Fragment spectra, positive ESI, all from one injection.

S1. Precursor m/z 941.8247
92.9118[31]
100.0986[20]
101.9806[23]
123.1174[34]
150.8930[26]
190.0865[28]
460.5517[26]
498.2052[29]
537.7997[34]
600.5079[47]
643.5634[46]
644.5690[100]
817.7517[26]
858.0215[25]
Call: Ion formula probably C59H109N2O6+. Another ion of the same compound would help confirm this. Estimated probability 0.77. Eluted at 27.8 min.
Peaks:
817.7517 C52H99NO5+•
190.0865 C11H12NO2+
123.1174 C9H15+

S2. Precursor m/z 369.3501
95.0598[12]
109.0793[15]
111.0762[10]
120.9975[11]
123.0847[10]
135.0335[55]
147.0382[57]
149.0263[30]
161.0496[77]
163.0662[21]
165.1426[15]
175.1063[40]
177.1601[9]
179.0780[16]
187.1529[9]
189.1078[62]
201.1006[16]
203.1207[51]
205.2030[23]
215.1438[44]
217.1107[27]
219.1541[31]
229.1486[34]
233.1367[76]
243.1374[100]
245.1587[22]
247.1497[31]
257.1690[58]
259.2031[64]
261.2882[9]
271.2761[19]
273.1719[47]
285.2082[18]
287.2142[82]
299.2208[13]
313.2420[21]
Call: The ion is C27H45+. This scan alone may not settle the call. Much of the strong signal is not assigned to this ion. Eluted at 27.8 min.

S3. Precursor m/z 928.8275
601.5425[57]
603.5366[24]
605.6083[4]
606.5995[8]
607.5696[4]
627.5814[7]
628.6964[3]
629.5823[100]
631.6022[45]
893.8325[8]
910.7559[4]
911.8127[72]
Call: The ion is C59H110NO6+. This scan alone may not settle the call. Eluted at 28.1 min.

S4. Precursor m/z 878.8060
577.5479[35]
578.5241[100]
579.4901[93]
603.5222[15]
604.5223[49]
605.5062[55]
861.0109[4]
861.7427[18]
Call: Ion formula probably C55H106NO6+. The selected precursor is its M+2 isotope peak. Eluted at 28.0 min.

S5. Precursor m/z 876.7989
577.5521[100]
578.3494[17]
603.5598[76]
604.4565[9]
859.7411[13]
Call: Ion formula probably C55H106NO6+. Eluted at 28.0 min.

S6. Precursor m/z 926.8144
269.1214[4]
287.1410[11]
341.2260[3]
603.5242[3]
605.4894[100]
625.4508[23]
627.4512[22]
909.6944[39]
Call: Ion formula probably C59H108NO6+. Much of the strong signal is not assigned to this ion. Eluted at 28.0 min.

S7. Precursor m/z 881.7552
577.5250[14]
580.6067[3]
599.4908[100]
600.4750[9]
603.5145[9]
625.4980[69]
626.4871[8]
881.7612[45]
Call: The ion is C55H102NaO6+. This scan alone may not settle the call. Much of the strong signal is not assigned to this ion. Eluted at 28.0 min.

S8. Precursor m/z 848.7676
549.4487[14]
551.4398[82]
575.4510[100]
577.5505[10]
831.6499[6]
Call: The ion is C53H102NO6+. This scan alone may not settle the call. Much of the strong signal is not assigned to this ion. Eluted at 27.7 min.

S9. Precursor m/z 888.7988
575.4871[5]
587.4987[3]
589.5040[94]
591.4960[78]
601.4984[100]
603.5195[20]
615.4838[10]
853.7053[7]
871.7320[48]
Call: Ion formula probably C56H106NO6+. Likely class: Glycerolipids. Estimated probability 0.80. Eluted at 27.9 min.
Peaks:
603.5195 C38H69NO4+•
591.4960 C37H67O5+
589.5040 C37H67NO4+•

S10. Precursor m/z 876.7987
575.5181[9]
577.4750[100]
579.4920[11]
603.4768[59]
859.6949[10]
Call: The ion is C55H106NO6+. This scan alone may not settle the call. Eluted at 28.2 min.

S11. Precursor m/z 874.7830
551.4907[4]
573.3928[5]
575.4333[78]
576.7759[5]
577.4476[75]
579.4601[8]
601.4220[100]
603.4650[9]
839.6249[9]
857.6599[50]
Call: The ion is C55H104NO6+. This scan alone may not settle the call. Much of the strong signal is not assigned to this ion. Eluted at 27.9 min.

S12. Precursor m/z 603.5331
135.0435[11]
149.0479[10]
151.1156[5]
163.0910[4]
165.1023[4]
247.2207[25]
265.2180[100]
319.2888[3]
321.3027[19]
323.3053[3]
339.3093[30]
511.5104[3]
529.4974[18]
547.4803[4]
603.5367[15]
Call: Ion formula probably C39H71O4+. This scan alone may not settle the call. Eluted at 28.1 min.

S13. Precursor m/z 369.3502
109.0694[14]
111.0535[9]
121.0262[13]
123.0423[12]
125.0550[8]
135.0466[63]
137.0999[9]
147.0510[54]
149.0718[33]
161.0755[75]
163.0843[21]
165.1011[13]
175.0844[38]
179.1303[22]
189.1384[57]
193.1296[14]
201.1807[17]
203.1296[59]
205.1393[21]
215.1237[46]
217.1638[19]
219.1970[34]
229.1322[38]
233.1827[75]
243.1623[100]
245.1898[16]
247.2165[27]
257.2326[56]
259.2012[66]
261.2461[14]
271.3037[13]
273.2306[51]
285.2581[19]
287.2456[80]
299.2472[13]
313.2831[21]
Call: The ion is C27H45+. This scan alone may not settle the call. Much of the strong signal is not assigned to this ion. Eluted at 28.0 min.

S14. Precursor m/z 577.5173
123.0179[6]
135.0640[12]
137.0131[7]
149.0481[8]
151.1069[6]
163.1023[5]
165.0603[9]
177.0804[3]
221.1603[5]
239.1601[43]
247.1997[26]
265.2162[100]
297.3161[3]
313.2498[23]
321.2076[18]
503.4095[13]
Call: Ion formula probably C37H69O4+. Eluted at 28.0 min.

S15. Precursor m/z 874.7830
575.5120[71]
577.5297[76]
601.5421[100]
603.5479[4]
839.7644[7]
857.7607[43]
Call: The ion is C55H104NO6+. Likely class: Glycerolipids. This scan alone may not settle the call. Estimated probability 0.95. Eluted at 27.7 min.
Peaks:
857.7607 C55H101O6+ (loss of NH3)

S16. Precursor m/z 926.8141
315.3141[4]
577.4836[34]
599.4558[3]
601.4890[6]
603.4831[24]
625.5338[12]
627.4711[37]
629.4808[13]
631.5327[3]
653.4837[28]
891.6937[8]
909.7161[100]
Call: The ion is C59H108NO6+. This scan alone may not settle the call. Much of the strong signal is not assigned to this ion. Eluted at 27.8 min.

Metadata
Source: Homo sapiens
Acquired on: LTQ Velos ETD
Clinical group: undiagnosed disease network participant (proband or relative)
Method: LC-MS/MS lipidomics positive mode
Material: blood plasma
Title: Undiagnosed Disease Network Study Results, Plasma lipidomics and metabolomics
